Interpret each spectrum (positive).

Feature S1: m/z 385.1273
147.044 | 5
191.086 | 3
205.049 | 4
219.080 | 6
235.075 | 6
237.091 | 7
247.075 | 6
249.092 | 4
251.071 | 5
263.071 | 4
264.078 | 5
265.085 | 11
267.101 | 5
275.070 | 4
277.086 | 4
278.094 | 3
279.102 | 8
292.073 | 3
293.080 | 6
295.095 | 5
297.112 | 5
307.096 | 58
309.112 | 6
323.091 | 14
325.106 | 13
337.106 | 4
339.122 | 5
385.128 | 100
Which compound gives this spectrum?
Ion formula C21H21O7+; adduct and structure open. RT 290 s.

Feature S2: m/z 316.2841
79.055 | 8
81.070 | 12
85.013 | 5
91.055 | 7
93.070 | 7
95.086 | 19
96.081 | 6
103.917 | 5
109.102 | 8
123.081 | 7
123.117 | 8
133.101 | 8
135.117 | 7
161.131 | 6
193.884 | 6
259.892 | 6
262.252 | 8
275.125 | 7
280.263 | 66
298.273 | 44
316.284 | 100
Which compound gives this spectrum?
Likely formula C18H37NO3 ([M+H]+, ion C18H38NO3+). Estimated probability 0.73. RT 272 s.
Annotated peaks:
- 316.284: C18H38NO3+ (precursor)
- 280.263: C18H34NO+
- 262.252: C18H32N+
- 135.117: C10H15+
- 133.101: C10H13+
- 123.117: C9H15+
- 123.081: C8H11O+
- 109.102: C8H13+
- 96.081: C6H10N+
- 95.086: C7H11+
- 93.070: C7H9+
- 91.055: C7H7+
- 81.070: C6H9+
- 79.055: C6H7+

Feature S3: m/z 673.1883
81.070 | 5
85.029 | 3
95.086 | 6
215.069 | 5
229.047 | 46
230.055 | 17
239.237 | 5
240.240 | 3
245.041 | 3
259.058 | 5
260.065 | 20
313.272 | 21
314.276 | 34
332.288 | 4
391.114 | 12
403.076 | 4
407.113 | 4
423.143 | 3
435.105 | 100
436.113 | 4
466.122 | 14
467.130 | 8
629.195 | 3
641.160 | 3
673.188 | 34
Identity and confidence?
Likely formula C34H34O13 ([M+Na]+, ion C34H34NaO13+). This scan alone may not settle the call. Estimated probability 0.86. RT 342 s.
Annotated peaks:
- 673.188: C34H34NaO13+ (precursor)
- 435.105: C22H20NaO8+
- 260.065: C12H13NaO5+•
- 259.058: C12H12NaO5+
- 230.055: C11H11NaO4+•
- 229.047: C11H10NaO4+
- 95.086: C7H11+
- 81.070: C6H9+

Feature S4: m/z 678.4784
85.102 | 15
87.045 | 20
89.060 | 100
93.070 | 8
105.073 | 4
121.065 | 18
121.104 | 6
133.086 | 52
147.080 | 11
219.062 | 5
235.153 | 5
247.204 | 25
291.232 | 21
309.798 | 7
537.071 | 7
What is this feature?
Tentatively CC(C)CCCCCCc1ccc(OCCOCCOCCOCCOCCOCCOCCOCCOCCOCCO)cc1 or a related isomer (C35H64O11, [M+NH4]+). Likely class: Phenol ethers. Estimated probability 0.52. RT 403 s.
Annotated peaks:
- 291.232: C19H31O2+
- 235.153: C11H23O5+
- 147.080: C10H11O+
- 133.086: C6H13O3+
- 121.065: C8H9O+
- 93.070: C7H9+
- 89.060: C4H9O2+
- 87.045: C4H7O2+
- 85.102: C6H13+
Possible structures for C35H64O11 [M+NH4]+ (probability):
- 0.29 CCCCCCCCCc1ccc(OCCOCCOCCOCCOCCOCCOCCOCCOCCOCCO)cc1
- 0.14 CCCCCCC(C)(C)c1ccc(OCCOCCOCCOCCOCCOCCOCCOCCOCCOCCO)cc1
- 0.06 CC(C)C(C)CC(C)(C)c1ccc(OCCOCCOCCOCCOCCOCCOCCOCCOCCOCCO)cc1
- 0.03 CC(C)CCCCCCc1ccc(OCCOCCOCCOCCOCCOCCOCCOCCOCCOCCO)cc1
- 0.48 none of these

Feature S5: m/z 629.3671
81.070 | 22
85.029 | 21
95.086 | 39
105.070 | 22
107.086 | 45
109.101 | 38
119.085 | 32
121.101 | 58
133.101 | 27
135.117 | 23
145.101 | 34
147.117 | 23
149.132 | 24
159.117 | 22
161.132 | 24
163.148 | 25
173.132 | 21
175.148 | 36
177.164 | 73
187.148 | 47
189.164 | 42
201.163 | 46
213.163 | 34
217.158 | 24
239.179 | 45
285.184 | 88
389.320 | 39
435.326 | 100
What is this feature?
Small ions: 173.132 C13H17+, 163.148 C12H19+, 161.132 C12H17+, 159.117 C12H15+, 149.132 C11H17+, 147.117 C11H15+, 145.101 C11H13+, 135.117 C10H15+, 133.101 C10H13+, 121.101 C9H13+, 119.085 C9H11+, 109.101 C8H13+, 107.086 C8H11+, 105.070 C8H9+, 95.086 C7H11+, 85.029 C4H5O2+, 81.070 C6H9+. RT 246 s.

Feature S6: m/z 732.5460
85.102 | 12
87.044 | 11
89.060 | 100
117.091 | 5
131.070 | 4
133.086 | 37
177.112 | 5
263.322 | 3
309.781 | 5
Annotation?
Tentatively CCCCCCCCCCCCOCCOCCOCCOCCOCCOCCOCCOCCOCCOCCOCCOCCO or a related isomer (C36H74O13, [M+NH4]+). Likely class: Organooxygen compounds. Estimated probability 0.53. RT 420 s.
Annotated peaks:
- 177.112: C8H17O4+
- 133.086: C6H13O3+
- 117.091: C6H13O2+
- 89.060: C4H9O2+
- 87.044: C4H7O2+
- 85.102: C6H13+
Possible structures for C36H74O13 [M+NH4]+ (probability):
- 0.53 CCCCCCCCCCCCOCCOCCOCCOCCOCCOCCOCCOCCOCCOCCOCCOCCO
- 0.47 none of these

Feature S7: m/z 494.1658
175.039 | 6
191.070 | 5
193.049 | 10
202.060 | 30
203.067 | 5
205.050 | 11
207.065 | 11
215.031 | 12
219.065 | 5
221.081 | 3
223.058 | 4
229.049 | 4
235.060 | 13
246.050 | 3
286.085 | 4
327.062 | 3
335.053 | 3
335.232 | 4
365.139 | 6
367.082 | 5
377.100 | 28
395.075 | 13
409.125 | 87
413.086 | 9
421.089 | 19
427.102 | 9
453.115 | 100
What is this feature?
Ion formula probably C23H28NO11+. Another ion of the same compound would help confirm this. RT 275 s.

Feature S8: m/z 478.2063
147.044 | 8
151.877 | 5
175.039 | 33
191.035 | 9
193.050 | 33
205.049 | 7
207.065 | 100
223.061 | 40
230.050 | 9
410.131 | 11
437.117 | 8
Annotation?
Ion formula probably C24H32NO9+. Estimated probability 0.51. RT 299 s.
Annotated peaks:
- 230.050: C5H12NO9+
- 223.061: C11H11O5+
- 207.065: C11H11O4+
- 205.049: C11H9O4+
- 193.050: C10H9O4+
- 191.035: C10H7O4+
- 175.039: C10H7O3+
- 147.044: C9H7O2+

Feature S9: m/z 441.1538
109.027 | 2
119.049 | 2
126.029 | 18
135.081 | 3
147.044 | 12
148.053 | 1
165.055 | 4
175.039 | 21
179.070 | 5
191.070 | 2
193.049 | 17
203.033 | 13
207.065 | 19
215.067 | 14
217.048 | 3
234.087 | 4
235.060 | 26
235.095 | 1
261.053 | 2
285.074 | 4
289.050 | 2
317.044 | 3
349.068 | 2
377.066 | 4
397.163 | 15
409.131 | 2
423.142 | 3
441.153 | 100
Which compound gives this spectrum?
Ion formula probably C24H25O8+. Estimated probability 0.68. RT 265 s.
Annotated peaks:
- 441.153: C24H25O8+ (precursor)
- 235.060: C12H11O5+
- 207.065: C11H11O4+
- 203.033: C11H7O4+
- 193.049: C10H9O4+
- 191.070: C11H11O3+
- 179.070: C10H11O3+
- 175.039: C10H7O3+
- 165.055: C9H9O3+
- 147.044: C9H7O2+
- 135.081: C9H11O+
- 119.049: C8H7O+

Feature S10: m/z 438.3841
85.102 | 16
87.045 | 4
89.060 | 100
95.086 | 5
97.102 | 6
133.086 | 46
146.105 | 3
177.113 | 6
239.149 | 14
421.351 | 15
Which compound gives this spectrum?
Small ions: 133.086 C6H13O3+, 97.102 C7H13+, 89.060 C4H9O2+, 85.102 C6H13+. RT 479 s.

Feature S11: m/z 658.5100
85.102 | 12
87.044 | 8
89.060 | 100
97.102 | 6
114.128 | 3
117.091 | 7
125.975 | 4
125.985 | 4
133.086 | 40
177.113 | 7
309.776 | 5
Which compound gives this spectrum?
Tentatively C13-Alcohol-10-ethoxylate, CCCCCCCCCCCCCOCCOCCOCCOCCOCCOCCOCCOCCOCCOCCO or a related isomer (C33H68O11, [M+NH4]+). Likely class: Organooxygen compounds. Estimated probability 0.52. RT 462 s.
Annotated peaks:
- 177.113: C8H17O4+
- 133.086: C6H13O3+
- 117.091: C6H13O2+
- 97.102: C7H13+
- 89.060: C4H9O2+
- 87.044: C4H7O2+
- 85.102: C6H13+
Possible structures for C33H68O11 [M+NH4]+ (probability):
- 0.23 C13-Alcohol-10-ethoxylate, CCCCCCCCCCCCCOCCOCCOCCOCCOCCOCCOCCOCCOCCOCCO
- 0.05 CC(C)CCCCCCCCCCOCCOCCOCCOCCOCCOCCOCCOCCOCCOCCO
- 0.72 none of these

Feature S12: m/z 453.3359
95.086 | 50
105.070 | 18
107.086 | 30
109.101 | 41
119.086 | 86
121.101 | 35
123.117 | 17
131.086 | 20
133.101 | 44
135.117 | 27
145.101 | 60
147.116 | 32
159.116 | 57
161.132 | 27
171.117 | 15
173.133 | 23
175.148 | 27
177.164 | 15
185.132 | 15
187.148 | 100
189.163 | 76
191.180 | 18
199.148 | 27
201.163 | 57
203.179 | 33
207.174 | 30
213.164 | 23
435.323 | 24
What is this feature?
Tentatively C=C(C)C1CCC2(C(=O)O)CCC3(C)C(CCC4C5(C)CCC(=O)C(C)(C)C5C(O)CC43C)C12 or a related isomer (C30H46O4, [M+H-H2O]+). Likely class: Prenol lipids. Estimated probability 0.55. RT 380 s.
Annotated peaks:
- 213.164: C16H21+
- 207.174: C14H23O+
- 203.179: C15H23+
- 201.163: C15H21+
- 199.148: C15H19+
- 191.180: C14H23+
- 189.163: C14H21+
- 187.148: C14H19+
- 185.132: C14H17+
- 177.164: C13H21+
- 175.148: C13H19+
- 173.133: C13H17+
- 171.117: C13H15+
- 161.132: C12H17+
- 159.116: C12H15+
- 147.116: C11H15+
- 145.101: C11H13+
- 135.117: C10H15+
- 133.101: C10H13+
- 131.086: C10H11+
- 123.117: C9H15+
- 121.101: C9H13+
- 119.086: C9H11+
- 109.101: C8H13+
- 107.086: C8H11+
- 105.070: C8H9+
- 95.086: C7H11+
Possible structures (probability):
- 0.21 C=C(C)C1CCC2(C(=O)O)CCC3(C)C(CCC4C5(C)CCC(=O)C(C)(C)C5C(O)CC43C)C12 as [M+H-H2O]+
- 0.04 CC(C)C1C2CC3(CCC4(C)C(=CCC5C6(C)CCC(=O)C(C)(C)C6CCC54C)C13)C(=O)O2 as [M+H]+
- 0.75 none of these

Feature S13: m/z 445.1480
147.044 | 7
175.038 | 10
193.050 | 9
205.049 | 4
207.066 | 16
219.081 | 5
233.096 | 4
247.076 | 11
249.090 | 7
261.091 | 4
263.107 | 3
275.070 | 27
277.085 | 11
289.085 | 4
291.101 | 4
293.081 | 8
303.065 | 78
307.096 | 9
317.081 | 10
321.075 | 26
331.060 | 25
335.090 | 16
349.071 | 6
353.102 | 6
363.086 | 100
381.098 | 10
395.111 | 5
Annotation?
Ion formula C23H25O9+; adduct and structure open. Another ion of the same compound would help confirm this. RT 293 s.

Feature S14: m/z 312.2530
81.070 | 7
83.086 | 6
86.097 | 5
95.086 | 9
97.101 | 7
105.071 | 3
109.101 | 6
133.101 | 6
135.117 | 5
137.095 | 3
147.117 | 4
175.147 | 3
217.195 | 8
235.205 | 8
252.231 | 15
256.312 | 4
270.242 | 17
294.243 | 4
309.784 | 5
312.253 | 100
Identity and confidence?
Ion formula C18H34NO3+; adduct and structure open. Estimated probability 0.99. RT 381 s.
Annotated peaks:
- 312.253: C18H34NO3+ (precursor)
- 294.243: C18H32NO2+
- 235.205: C16H27O+
- 217.195: C16H25+
- 147.117: C11H15+
- 135.117: C10H15+
- 133.101: C10H13+
- 109.101: C8H13+
- 105.071: C8H9+
- 97.101: C7H13+
- 95.086: C7H11+
- 86.097: C5H12N+
- 83.086: C6H11+
- 81.070: C6H9+

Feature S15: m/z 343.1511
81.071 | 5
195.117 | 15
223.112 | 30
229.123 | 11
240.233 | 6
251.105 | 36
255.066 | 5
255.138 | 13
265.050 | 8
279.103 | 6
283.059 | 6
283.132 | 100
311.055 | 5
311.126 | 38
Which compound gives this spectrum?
Ion formula probably C18H24NaO5+. Estimated probability 0.83. RT 271 s.
Annotated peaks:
- 311.126: C17H20NaO4+
- 283.132: C18H19O3+
- 255.138: C17H19O2+
- 251.105: C15H16NaO2+
- 229.123: C15H17O2+
- 223.112: C16H15O+
- 195.117: C15H15+
- 81.071: C6H9+

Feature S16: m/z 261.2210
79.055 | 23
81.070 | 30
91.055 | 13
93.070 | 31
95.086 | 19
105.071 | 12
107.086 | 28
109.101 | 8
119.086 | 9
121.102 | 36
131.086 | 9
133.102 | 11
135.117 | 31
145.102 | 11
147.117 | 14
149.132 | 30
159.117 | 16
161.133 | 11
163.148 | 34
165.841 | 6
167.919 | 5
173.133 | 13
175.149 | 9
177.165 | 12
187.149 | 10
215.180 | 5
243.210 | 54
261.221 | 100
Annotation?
Ion formula C18H29O+; adduct and structure open. Estimated probability 1.00. RT 418 s.
Annotated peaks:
- 261.221: C18H29O+ (precursor)
- 215.180: C16H23+
- 187.149: C14H19+
- 177.165: C13H21+
- 175.149: C13H19+
- 173.133: C13H17+
- 163.148: C12H19+
- 161.133: C12H17+
- 159.117: C12H15+
- 149.132: C11H17+
- 147.117: C11H15+
- 145.102: C11H13+
- 135.117: C10H15+
- 133.102: C10H13+
- 131.086: C10H11+
- 121.102: C9H13+
- 119.086: C9H11+
- 109.101: C8H13+
- 107.086: C8H11+
- 105.071: C8H9+
- 95.086: C7H11+
- 93.070: C7H9+
- 91.055: C7H7+
- 81.070: C6H9+
- 79.055: C6H7+

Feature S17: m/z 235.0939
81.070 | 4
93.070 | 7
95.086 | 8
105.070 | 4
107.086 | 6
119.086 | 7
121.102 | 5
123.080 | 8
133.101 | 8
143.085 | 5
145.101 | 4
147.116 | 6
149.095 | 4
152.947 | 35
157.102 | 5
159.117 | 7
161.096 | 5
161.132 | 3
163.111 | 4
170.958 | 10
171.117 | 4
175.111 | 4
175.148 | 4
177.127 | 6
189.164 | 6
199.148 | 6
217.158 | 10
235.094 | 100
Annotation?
Likely formula C11H16O4 ([M+Na]+, ion C11H16NaO4+). RT 271 s.

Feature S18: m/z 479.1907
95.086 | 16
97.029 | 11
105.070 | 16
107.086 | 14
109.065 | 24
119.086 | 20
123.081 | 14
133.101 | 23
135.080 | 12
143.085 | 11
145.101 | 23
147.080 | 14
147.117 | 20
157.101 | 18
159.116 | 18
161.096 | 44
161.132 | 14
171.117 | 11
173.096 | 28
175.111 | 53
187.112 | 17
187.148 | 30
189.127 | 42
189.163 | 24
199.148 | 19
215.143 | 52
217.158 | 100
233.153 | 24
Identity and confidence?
Ion formula probably C24H31O10+. Another ion of the same compound would help confirm this. Estimated probability 0.51. RT 262 s.
Annotated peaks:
- 233.153: C15H21O2+
- 217.158: C15H21O+
- 215.143: C15H19O+
- 199.148: C15H19+
- 189.163: C14H21+
- 189.127: C13H17O+
- 187.148: C14H19+
- 187.112: C13H15O+
- 175.111: C12H15O+
- 173.096: C12H13O+
- 171.117: C13H15+
- 161.132: C12H17+
- 161.096: C11H13O+
- 159.116: C12H15+
- 157.101: C12H13+
- 147.117: C11H15+
- 147.080: C10H11O+
- 145.101: C11H13+
- 143.085: C11H11+
- 135.080: C9H11O+
- 133.101: C10H13+
- 123.081: C8H11O+
- 119.086: C9H11+
- 109.065: C7H9O+
- 107.086: C8H11+
- 105.070: C8H9+
- 97.029: C5H5O2+
- 95.086: C7H11+

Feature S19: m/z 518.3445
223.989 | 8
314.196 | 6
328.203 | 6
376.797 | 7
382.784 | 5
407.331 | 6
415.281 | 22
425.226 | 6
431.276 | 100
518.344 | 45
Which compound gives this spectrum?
Ion formula probably C28H49NNaO6+. Estimated probability 0.70. RT 325 s.
Annotated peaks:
- 518.344: C28H49NNaO6+ (precursor)
- 431.276: C24H40NaO5+
- 314.196: C16H28NO5+

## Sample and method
Species: Stachytarpheta cayennensis
Mass spectrometer: Q Exactive
Material: plant
Extract: methanol-water (4:1)
Latitude and longitude as deposited: 21.62 N, 158.01 W
Method: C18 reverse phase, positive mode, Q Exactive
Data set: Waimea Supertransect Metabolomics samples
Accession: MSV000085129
